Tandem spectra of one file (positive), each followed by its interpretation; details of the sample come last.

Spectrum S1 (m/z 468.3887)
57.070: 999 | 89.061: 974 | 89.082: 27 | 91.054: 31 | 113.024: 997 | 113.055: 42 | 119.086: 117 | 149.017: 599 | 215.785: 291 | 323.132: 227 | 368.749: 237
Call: Best ion formula, uncertain: C24H54NO7+. tR 3.3 min.

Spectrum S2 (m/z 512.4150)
71.085: 613 C5H11+ | 80.946: 134 | 83.083: 205 | 87.044: 228 C4H7O2+ | 89.059: 999 C4H9O2+ | 90.063: 241 | 99.117: 229 C7H15+ | 117.091: 102 C6H13O2+ | 133.086: 553 C6H13O3+ | 134.088: 204 | 169.195: 311 C12H25+ | 283.177: 232 C12H27O7+ | 327.206: 233 | 328.200: 148 | 335.761: 104 | 390.190: 129 | 392.776: 136 | 495.390: 486 C26H55O8+ (loss of NH3)
Call: C26H58NO8+; most likely C26H54O8 as [M+NH4]+. No structure assigned. Confidence 0.79. tR 3.3 min.
Chance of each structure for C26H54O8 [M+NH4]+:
Dodecylheptaglycol, CCCCCCCCCCCCOCCOCCOCCOCCOCCOCCOCCO (0.38)
not listed (0.62)

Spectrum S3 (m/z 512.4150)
57.070: 325 C4H9+ | 71.085: 452 C5H11+ | 73.064: 176 C4H9O+ | 81.071: 100 C6H9+ | 85.100: 836 | 87.042: 259 | 89.060: 999 C4H9O2+ | 90.978: 168 | 158.049: 77 | 276.901: 231 | 404.833: 83
Call: Tentatively Dodecylheptaglycol, CCCCCCCCCCCCOCCOCCOCCOCCOCCOCCOCCO or a related isomer (C26H54O8, [M+NH4]+). This scan alone may not settle the call. Confidence 0.58. tR 3.3 min.
Chance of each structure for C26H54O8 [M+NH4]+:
Dodecylheptaglycol, CCCCCCCCCCCCOCCOCCOCCOCCOCCOCCOCCO (0.58)
not listed (0.42)

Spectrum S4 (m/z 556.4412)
57.068: 216 | 71.084: 205 | 85.101: 240 C6H13+ | 89.060: 533 C4H9O2+ | 111.114: 298 | 133.085: 999 C6H13O3+ | 177.112: 640 C8H17O4+ | 179.116: 132 | 184.069: 262 | 257.259: 138 | 301.282: 110 | 327.197: 171 | 371.219: 131 | 372.233: 193 | 397.241: 156 | 427.115: 246 | 539.418: 268 C28H59O9+ (loss of NH3) | 556.443: 300 precursor
Call: Likely Octaethylene glycol monododecyl ether, CCCCCCCCCCCCOCCOCCOCCOCCOCCOCCOCCOCCO or a close isomer (C28H58O9, [M+NH4]+). Confidence 0.74. tR 3.3 min.
Chance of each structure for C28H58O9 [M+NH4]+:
Octaethylene glycol monododecyl ether, CCCCCCCCCCCCOCCOCCOCCOCCOCCOCCOCCOCCO (0.74)
CCCCCCOCCOCCOCCOCCOCCOCCOCCOCCOCCCCCC (0.04)
not listed (0.22)

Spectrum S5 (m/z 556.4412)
57.070: 405 C4H9+ | 69.069: 222 C5H9+ | 71.048: 42 C4H7O+ | 71.085: 363 C5H11+ | 89.060: 999 C4H9O2+ | 91.084: 170 | 113.133: 136 C8H17+ | 134.088: 55 | 274.887: 73 | 386.954: 31 | 519.200: 41
Call: Likely Octaethylene glycol monododecyl ether, CCCCCCCCCCCCOCCOCCOCCOCCOCCOCCOCCOCCO or a close isomer (C28H58O9, [M+NH4]+). Class: Organooxygen compounds. Confidence 0.71. tR 3.3 min.
Chance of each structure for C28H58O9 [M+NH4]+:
Octaethylene glycol monododecyl ether, CCCCCCCCCCCCOCCOCCOCCOCCOCCOCCOCCOCCO (0.71)
not listed (0.29)

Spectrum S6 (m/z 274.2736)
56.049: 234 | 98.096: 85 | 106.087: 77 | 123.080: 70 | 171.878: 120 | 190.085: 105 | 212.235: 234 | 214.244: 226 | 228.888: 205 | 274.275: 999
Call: Best ion formula, uncertain: C16H36NO2+. tR 3.3 min.

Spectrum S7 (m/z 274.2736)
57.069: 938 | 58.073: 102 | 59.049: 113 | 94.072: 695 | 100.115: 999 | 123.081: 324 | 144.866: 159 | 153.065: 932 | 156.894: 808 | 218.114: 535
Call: Best ion formula, uncertain: C16H36NO2+. Much of the strong signal is not assigned to this ion. tR 3.3 min.

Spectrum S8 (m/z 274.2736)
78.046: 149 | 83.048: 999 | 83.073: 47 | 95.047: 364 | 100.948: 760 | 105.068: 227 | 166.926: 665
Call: Best ion formula, uncertain: C16H36NO2+. Much of the strong signal is not assigned to this ion. tR 3.3 min.

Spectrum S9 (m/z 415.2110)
67.055: 143 C5H7+ | 70.065: 59 | 71.086: 135 C5H11+ | 91.057: 242 | 92.056: 199 | 93.070: 182 C7H9+ | 94.073: 232 | 103.054: 135 C8H7+ | 105.069: 279 C8H9+ | 115.054: 260 C9H7+ | 117.069: 410 C9H9+ | 119.085: 999 C9H11+ | 120.088: 273 | 133.065: 124 C9H9O+ | 147.116: 277 C11H15+ | 178.844: 142 | 192.886: 240 | 210.937: 90
Call: Best ion formula, uncertain: C24H31O6+. Confidence 0.88. tR 3.4 min.

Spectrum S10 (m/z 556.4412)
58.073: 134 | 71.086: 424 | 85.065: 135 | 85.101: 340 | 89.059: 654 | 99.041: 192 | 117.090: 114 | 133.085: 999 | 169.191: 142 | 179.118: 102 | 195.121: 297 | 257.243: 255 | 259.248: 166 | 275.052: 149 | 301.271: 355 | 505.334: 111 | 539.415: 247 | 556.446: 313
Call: C28H62NO9+; most likely C28H58O9 as [M+NH4]+. No structure assigned. tR 3.4 min.

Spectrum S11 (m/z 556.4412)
57.069: 398 | 58.073: 27 | 71.084: 22 | 83.085: 241 C6H11+ | 85.101: 581 C6H13+ | 86.104: 204 | 87.044: 132 C4H7O2+ | 89.060: 999 C4H9O2+ | 133.083: 244 | 290.065: 49 | 309.328: 49 | 395.781: 77 | 419.782: 82
Call: Tentatively Octaethylene glycol monododecyl ether, CCCCCCCCCCCCOCCOCCOCCOCCOCCOCCOCCOCCO or a related isomer (C28H58O9, [M+NH4]+). Class: Organooxygen compounds. This scan alone may not settle the call. Confidence 0.66. tR 3.4 min.
Chance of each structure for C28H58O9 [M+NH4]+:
Octaethylene glycol monododecyl ether, CCCCCCCCCCCCOCCOCCOCCOCCOCCOCCOCCOCCO (0.66)
not listed (0.34)

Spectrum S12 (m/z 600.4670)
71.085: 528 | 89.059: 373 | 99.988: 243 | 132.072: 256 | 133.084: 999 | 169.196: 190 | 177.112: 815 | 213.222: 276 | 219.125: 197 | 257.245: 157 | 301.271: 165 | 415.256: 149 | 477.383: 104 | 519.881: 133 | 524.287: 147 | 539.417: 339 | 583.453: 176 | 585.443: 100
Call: Composition C30H66NO10+; not identified further. tR 3.4 min.

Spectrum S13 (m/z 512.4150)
71.085: 306 C5H11+ | 85.101: 212 C6H13+ | 89.059: 999 C4H9O2+ | 90.062: 131 | 91.076: 206 C4H11O2+ | 97.101: 120 C7H13+ | 99.115: 207 | 133.085: 435 | 165.089: 64 | 177.114: 105 C11H15NO+• | 214.225: 69 | 257.246: 223 C16H33O2+ | 258.247: 62 | 327.215: 52 | 450.825: 49 | 479.742: 68 | 489.315: 146 | 496.383: 77 C25H54NO8+ (loss of CH4)
Call: Tentatively Dodecylheptaglycol, CCCCCCCCCCCCOCCOCCOCCOCCOCCOCCOCCO or a related isomer (C26H54O8, [M+NH4]+). Confidence 0.58. tR 3.4 min.
Chance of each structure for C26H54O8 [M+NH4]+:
Dodecylheptaglycol, CCCCCCCCCCCCOCCOCCOCCOCCOCCOCCOCCO (0.58)
not listed (0.42)

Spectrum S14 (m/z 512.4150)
57.070: 999 C4H9+ | 71.084: 226 | 83.086: 69 C6H11+ | 99.045: 113 C5H7O2+ | 132.935: 32
Call: Best ion formula, uncertain: C26H58NO8+. Confidence 0.62. tR 3.4 min.
Chance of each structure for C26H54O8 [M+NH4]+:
Dodecylheptaglycol, CCCCCCCCCCCCOCCOCCOCCOCCOCCOCCOCCO (0.34)
not listed (0.66)

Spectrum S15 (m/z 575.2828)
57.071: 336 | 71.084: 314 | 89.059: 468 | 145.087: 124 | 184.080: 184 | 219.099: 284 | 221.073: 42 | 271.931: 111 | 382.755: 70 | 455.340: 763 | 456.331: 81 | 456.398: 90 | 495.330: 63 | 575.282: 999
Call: Best ion formula, uncertain: C29H44NaO10+. tR 3.4 min.

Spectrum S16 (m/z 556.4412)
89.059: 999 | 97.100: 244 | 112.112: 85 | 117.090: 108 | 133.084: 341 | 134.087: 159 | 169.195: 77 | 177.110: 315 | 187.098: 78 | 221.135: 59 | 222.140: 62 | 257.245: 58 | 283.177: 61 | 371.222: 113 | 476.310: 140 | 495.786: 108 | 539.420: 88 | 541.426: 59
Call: Composition C28H62NO9+; not identified further. This scan alone may not settle the call. tR 3.4 min.

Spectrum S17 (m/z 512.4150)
71.085: 177 C5H11+ | 85.100: 72 C6H13+ | 87.044: 235 C4H7O2+ | 89.060: 999 C4H9O2+ | 90.062: 120 | 97.101: 168 C7H13+ | 117.091: 76 C6H13O2+ | 131.070: 69 C6H11O3+ | 134.088: 249 | 156.119: 274 | 177.113: 201 C8H17O4+ | 213.220: 225 | 257.248: 151 C16H33O2+ | 301.277: 100 | 328.200: 248 | 473.262: 127 | 495.386: 125 | 512.421: 119 precursor
Call: C26H58NO8+; most likely C26H54O8 as [M+NH4]+. No structure assigned. Confidence 0.74. tR 3.4 min.
Chance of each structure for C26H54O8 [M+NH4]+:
Dodecylheptaglycol, CCCCCCCCCCCCOCCOCCOCCOCCOCCOCCOCCO (0.46)
CCCCCCCOCCOCCOCCOCCOCCOCCOCCOCCCCC (0.03)
not listed (0.51)

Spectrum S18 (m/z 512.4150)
57.069: 999 C4H9+ | 81.069: 351 C6H9+ | 85.100: 521 C6H13+ | 89.057: 201 | 117.090: 204 | 361.711: 194
Call: C26H58NO8+; most likely C26H54O8 as [M+NH4]+. No structure assigned. This scan alone may not settle the call. Confidence 0.72. tR 3.4 min.
Chance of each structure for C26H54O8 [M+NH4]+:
Dodecylheptaglycol, CCCCCCCCCCCCOCCOCCOCCOCCOCCOCCOCCO (0.31)
CCCCCCCOCCOCCOCCOCCOCCOCCOCCOCCCCC (0.03)
not listed (0.66)

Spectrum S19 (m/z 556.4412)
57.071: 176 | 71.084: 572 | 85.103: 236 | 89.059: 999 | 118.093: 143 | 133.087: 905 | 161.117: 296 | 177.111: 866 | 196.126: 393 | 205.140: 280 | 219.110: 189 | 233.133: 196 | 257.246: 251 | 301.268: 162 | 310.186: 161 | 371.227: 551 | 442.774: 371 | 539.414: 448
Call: Likely Octaethylene glycol monododecyl ether, CCCCCCCCCCCCOCCOCCOCCOCCOCCOCCOCCOCCO or a close isomer (C28H58O9, [M+NH4]+). tR 3.4 min.

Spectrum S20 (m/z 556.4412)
55.055: 45 C4H7+ | 57.070: 229 C4H9+ | 71.085: 125 C5H11+ | 83.086: 282 C6H11+ | 85.101: 435 C6H13+ | 87.044: 270 C4H7O2+ | 89.059: 999 C4H9O2+ | 91.074: 53 C4H11O2+ | 151.086: 95 | 151.102: 28 | 181.901: 236 | 185.076: 174 | 284.081: 122 | 480.394: 23
Call: Tentatively Octaethylene glycol monododecyl ether, CCCCCCCCCCCCOCCOCCOCCOCCOCCOCCOCCOCCO or a related isomer (C28H58O9, [M+NH4]+). Confidence 0.68. tR 3.4 min.
Chance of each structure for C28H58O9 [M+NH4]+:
Octaethylene glycol monododecyl ether, CCCCCCCCCCCCOCCOCCOCCOCCOCCOCCOCCOCCO (0.68)
not listed (0.32)

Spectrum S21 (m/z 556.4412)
57.069: 999 C4H9+ | 73.028: 34 | 85.100: 351 | 132.064: 270 | 416.164: 233
Call: Best ion formula, uncertain: C28H62NO9+. Confidence 0.64. tR 3.4 min.

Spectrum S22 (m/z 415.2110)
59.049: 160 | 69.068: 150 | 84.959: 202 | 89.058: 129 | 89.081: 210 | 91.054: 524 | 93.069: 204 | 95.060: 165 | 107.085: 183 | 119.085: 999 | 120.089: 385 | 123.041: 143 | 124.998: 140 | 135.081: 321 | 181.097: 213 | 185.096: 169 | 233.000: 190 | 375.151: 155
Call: C24H31O6+; most likely C24H30O6 as [M+H]+. No structure assigned. tR 3.4 min.

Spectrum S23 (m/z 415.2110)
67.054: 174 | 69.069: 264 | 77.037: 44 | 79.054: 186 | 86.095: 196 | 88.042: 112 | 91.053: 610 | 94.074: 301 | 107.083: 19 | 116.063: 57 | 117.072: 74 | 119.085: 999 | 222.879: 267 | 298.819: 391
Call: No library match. Formula: undetermined. Low-mass fragments fit 119.085 C9H11+, 91.053 C7H7+, 79.054 C6H7+, 67.054 C5H7+. tR 3.4 min.

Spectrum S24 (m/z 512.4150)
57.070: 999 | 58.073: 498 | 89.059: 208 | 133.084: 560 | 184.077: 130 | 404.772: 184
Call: Best ion formula, uncertain: C26H58NO8+. tR 3.4 min.

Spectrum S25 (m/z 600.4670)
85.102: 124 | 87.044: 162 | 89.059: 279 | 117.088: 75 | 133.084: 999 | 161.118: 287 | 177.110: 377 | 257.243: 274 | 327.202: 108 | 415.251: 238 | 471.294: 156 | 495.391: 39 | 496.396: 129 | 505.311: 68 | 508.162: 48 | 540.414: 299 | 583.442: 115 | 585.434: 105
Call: Composition C30H66NO10+; not identified further. Much of the strong signal is not assigned to this ion. tR 3.4 min.

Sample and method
Species: Tunicata
Mass spectrometer: 6545 Q-TOF LC/MS
Preparation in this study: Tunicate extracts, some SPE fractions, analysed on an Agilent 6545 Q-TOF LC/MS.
Material: tunicate
Method: Agilent 6545 Q-TOF LC/MS
Study: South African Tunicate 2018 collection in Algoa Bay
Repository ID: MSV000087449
